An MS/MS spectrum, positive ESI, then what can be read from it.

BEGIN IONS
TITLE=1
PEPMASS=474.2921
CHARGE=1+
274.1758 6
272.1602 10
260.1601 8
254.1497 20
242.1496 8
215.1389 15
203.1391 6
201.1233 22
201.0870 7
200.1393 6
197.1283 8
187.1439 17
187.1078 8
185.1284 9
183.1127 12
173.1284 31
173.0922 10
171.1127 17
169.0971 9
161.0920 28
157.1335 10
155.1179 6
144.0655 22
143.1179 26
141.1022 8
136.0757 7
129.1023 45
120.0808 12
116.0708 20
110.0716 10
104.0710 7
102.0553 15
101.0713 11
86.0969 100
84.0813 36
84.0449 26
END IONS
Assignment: Likely formula C21H39N5O7 ([M+H]+, ion C21H40N5O7+). A better scan would help confirm this. Retention 3.4 min.
Peaks: 84.0449 = C4H6NO+; 84.0813 = C5H10N+; 86.0969 = C5H12N+; 101.0713 = C4H9N2O+; 102.0553 = C4H8NO2+; 104.0710 = C4H10NO2+; 110.0716 = C5H8N3+; 116.0708 = C5H10NO2+; 129.1023 = C6H13N2O+; 136.0757 = C8H10NO+; 141.1022 = C7H13N2O+; 143.1179 = C7H15N2O+; 144.0655 = C6H10NO3+; 155.1179 = C8H15N2O+; 157.1335 = C8H17N2O+; 161.0920 = C6H13N2O3+; 169.0971 = C8H13N2O2+; 171.1127 = C8H15N2O2+; 173.0922 = C7H13N2O3+; 173.1284 = C8H17N2O2+; 183.1127 = C9H15N2O2+; 185.1284 = C9H17N2O2+; 187.1078 = C8H15N2O3+; 187.1439 = C9H19N2O2+; 197.1283 = C10H17N2O2+; 200.1393 = C9H18N3O2+; 201.0870 = C8H13N2O4+; 201.1233 = C9H17N2O3+; 203.1391 = C9H19N2O3+; 215.1389 = C10H19N2O3+; 242.1496 = C11H20N3O3+; 254.1497 = C12H20N3O3+; 260.1601 = C11H22N3O4+; 272.1602 = C12H22N3O4+; 274.1758 = C12H24N3O4+

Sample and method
Study organism: Lingulodinium
Instrument: Q Exactive
Study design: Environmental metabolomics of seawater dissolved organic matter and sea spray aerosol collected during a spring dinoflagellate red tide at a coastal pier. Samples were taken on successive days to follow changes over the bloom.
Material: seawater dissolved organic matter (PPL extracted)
Method: positive mode
Setting: coastal pier, red tide bloom
Project: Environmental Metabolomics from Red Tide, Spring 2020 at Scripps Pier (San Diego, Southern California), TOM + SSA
